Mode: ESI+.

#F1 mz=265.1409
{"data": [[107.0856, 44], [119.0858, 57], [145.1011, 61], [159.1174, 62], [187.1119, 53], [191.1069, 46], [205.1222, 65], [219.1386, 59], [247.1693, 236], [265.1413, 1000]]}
Low-mass fragments fit 107.0856 C8H11+. Retention 534 s.

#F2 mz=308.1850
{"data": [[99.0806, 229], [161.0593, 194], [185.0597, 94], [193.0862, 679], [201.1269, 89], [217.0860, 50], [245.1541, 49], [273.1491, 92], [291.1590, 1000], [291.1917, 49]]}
Low-mass fragments fit 99.0806 C6H11O+. Retention 534 s.

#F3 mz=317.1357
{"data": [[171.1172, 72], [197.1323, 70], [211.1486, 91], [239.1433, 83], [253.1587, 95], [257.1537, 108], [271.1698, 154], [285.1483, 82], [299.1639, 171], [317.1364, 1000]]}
Low-mass fragments fit 171.1172 C13H15+. Retention 539 s.

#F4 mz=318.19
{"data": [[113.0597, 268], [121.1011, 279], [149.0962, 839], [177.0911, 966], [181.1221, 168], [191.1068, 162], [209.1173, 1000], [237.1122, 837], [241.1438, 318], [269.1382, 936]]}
Low-mass fragments fit 149.0962 C10H13O+, 121.1011 C9H13+, 113.0597 C6H9O2+. Retention 567 s.

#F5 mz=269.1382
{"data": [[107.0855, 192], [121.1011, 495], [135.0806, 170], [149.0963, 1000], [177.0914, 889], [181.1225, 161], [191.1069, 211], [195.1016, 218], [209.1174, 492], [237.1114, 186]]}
Low-mass fragments fit 149.0963 C10H13O+, 135.0806 C9H11O+, 121.1011 C9H13+, 107.0855 C8H11+. Retention 567 s.

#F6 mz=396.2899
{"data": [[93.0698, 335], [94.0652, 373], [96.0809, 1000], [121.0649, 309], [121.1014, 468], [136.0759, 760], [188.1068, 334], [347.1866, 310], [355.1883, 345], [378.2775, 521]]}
Low-mass fragments fit 136.0759 C8H10NO+, 121.1014 C9H13+, 121.0649 C8H9O+, 96.0809 C6H10N+, 94.0652 C6H8N+, 93.0698 C7H9+. Retention 589 s.

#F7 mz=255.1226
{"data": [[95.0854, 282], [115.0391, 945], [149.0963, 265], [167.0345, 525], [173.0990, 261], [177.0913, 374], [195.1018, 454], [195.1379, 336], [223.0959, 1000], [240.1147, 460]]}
Low-mass fragments fit 149.0963 C10H13O+, 115.0391 C5H7O3+, 95.0854 C7H11+. Retention 592 s.

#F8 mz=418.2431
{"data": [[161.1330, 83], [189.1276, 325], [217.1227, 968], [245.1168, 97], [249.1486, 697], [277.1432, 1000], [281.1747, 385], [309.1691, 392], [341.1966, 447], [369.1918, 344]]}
Low-mass fragments fit 161.1330 C12H17+. Retention 595 s.

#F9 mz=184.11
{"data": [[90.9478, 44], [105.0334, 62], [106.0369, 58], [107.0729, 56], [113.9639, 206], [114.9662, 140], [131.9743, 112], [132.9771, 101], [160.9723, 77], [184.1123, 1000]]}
No annotation. Retention 612 s.

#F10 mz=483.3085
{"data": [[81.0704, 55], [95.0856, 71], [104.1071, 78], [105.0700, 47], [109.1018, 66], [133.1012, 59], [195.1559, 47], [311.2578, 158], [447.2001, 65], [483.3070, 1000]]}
Low-mass fragments fit 133.1012 C10H13+, 109.1018 C8H13+, 105.0700 C8H9+, 104.1071 C5H14NO+, 95.0856 C7H11+, 81.0704 C6H9+. Retention 616 s.

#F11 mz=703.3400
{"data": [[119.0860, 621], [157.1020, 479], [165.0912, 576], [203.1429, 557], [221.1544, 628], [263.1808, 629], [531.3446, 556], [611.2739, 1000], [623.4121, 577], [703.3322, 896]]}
Low-mass fragments fit 165.0912 C10H13O2+, 119.0860 C9H11+. Retention 630 s.

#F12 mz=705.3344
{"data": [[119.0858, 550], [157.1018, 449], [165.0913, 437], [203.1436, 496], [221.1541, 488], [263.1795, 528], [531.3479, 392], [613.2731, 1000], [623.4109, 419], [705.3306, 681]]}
Low-mass fragments fit 165.0913 C10H13O2+, 119.0858 C9H11+. Retention 648 s.

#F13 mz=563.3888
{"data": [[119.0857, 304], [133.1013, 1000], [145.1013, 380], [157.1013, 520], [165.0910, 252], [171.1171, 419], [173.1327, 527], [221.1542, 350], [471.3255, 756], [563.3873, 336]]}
Low-mass fragments fit 173.1327 C13H17+, 171.1171 C13H15+, 145.1013 C11H13+, 133.1013 C10H13+, 119.0857 C9H11+. Retention 704 s.

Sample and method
Source given for the study: environmental samples
Acquired on: Q Exactive
Latitude and longitude as deposited: 34.85 N, 121.45 W
Extract: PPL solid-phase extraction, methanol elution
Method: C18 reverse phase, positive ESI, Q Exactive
Material: seawater dissolved organic matter
Study: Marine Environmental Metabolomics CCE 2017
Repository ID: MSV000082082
